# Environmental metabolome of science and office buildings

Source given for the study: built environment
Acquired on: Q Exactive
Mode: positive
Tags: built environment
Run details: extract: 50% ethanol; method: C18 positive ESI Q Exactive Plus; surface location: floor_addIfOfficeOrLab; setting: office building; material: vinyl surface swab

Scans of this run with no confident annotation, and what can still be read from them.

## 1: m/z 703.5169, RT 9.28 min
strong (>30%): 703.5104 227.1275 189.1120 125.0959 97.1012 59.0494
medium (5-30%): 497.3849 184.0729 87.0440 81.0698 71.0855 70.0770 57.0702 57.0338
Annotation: By mass alone: 125.0959 C8H13O+, 97.1012 C7H13+, 87.0440 C4H7O2+, 81.0698 C6H9+, 71.0855 C5H11+, 59.0494 C3H7O+, 57.0702 C4H9+, 57.0338 C3H5O+. No formula scored well. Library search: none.

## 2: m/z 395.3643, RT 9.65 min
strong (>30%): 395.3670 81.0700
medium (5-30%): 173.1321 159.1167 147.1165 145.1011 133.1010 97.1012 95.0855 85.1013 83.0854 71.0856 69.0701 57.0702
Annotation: By mass alone: 173.1321 C13H17+, 159.1167 C12H15+, 147.1165 C11H15+, 145.1011 C11H13+, 133.1010 C10H13+, 97.1012 C7H13+, 95.0855 C7H11+, 85.1013 C6H13+, 83.0854 C6H11+, 81.0700 C6H9+, 71.0856 C5H11+, 69.0701 C5H9+, 57.0702 C4H9+. No formula scored well. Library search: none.

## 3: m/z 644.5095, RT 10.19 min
strong (>30%): 439.3774 [C27H51O4+] 371.2420 [C20H35O6+] 333.1669 227.1275 [C12H19O4+] 189.1118 [C9H17O4+] 125.0959 [C8H13O+] 57.0701 [C4H9+]
medium (5-30%): 609.4712 [C36H65O7+] 127.1115 [C8H15O+] 97.1011 [C7H13+] 95.0855 [C7H11+] 85.1010 [C6H13+] 83.0855 [C6H11+] 71.0854 [C5H11+]
Annotation: Ion C36H70NO8+, likely [M+NH4]+ of C36H66O8; structure open.

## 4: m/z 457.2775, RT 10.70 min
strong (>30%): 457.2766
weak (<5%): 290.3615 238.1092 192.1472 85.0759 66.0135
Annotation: Best ion formula, uncertain: C22H42NaO8+. This ion alone may not settle the call.

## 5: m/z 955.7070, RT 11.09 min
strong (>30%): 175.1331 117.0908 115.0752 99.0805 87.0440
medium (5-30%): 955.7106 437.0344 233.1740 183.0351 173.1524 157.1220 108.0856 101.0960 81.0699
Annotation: By mass alone: 157.1220 C9H17O2+, 117.0908 C6H13O2+, 115.0752 C6H11O2+, 101.0960 C6H13O+, 99.0805 C6H11O+, 87.0440 C4H7O2+, 81.0699 C6H9+. No formula scored well. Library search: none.
